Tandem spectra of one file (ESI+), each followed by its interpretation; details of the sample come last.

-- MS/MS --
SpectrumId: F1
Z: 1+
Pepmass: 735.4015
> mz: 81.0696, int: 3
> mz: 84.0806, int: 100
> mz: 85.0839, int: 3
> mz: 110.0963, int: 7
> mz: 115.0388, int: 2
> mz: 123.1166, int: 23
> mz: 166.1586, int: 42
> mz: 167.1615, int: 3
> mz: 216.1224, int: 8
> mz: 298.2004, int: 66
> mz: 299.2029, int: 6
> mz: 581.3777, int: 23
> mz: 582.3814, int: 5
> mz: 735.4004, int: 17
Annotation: By mass alone: 166.1586 C11H20N+, 123.1166 C9H15+, 110.0963 C7H12N+, 84.0806 C5H10N+. Commonly read as 84.0806 (lysine or pipecolate immonium), though other structures fit. Formula: undetermined. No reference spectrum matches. Eluted at 3.5 min.

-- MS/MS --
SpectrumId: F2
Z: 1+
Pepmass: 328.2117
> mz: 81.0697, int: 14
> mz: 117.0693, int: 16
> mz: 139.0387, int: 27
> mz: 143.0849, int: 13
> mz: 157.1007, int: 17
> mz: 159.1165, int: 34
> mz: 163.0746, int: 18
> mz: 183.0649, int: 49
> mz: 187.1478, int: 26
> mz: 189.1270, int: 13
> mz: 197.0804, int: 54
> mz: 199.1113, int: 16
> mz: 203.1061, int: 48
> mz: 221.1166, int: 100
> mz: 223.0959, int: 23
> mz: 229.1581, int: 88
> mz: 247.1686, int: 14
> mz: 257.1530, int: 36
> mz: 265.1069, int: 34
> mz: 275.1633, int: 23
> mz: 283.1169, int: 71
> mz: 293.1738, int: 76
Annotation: Ion C17H30NO5+, likely [M+NH4]+ of C17H26O5; structure open. Eluted at 3.5 min.
Peaks: 293.1738 C17H25O4+; 275.1633 C17H23O3+; 257.1530 C17H21O2+; 247.1686 C16H23O2+; 229.1581 C16H21O+; 199.1113 C14H15O+; 197.0804 C10H13O4+; 187.1478 C14H19+; 183.0649 C9H11O4+; 163.0746 C10H11O2+; 159.1165 C12H15+; 157.1007 C12H13+; 143.0849 C11H11+; 139.0387 C7H7O3+; 117.0693 C9H9+; 81.0697 C6H9+

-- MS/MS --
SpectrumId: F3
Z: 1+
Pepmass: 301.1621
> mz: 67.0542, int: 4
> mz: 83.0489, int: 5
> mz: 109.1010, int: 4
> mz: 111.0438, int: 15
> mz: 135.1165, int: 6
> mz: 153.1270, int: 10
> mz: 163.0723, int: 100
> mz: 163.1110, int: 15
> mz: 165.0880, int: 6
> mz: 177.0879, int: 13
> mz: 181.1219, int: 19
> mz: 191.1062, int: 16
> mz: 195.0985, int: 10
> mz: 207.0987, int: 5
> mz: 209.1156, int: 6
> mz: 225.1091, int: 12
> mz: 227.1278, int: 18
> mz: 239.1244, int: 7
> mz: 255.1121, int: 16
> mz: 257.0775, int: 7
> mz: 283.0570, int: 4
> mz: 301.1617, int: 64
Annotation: Ion C11H21N6O4+, likely [M+H]+ of C11H20N6O4; structure open. A better scan would help confirm this. Eluted at 3.5 min.
Peaks: 301.1617 C11H21N6O4+ (precursor); 239.1244 C9H15N6O2+; 225.1091 C8H13N6O2+; 207.0987 C8H11N6O+; 195.0985 C7H11N6O+; 165.0880 C6H9N6+; 163.0723 C6H7N6+; 111.0438 C6H7O2+; 83.0489 C5H7O+
Chance of each structure: COCNc1nc(N(CO)COC)nc(N(CO)COC)n1 as [M+H-H2O]+ 0.13; COCNc1nc(NC(C)=O)nc(N(COC)COC)n1 as [M+H]+ 0.05; COCN(CO)c1nc(NCO)nc(N(COC)COC)n1 as [M+H-H2O]+ 0.05; COCNc1nc(N(C)COC)nc(N(C=O)COC)n1 as [M+H]+ 0.03; none of these 0.74

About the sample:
Source: Alternaria
Acquired on: Q Exactive
Sample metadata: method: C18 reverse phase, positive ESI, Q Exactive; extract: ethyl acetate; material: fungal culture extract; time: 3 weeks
Project: Chemical and Genetic Fungal Diversity
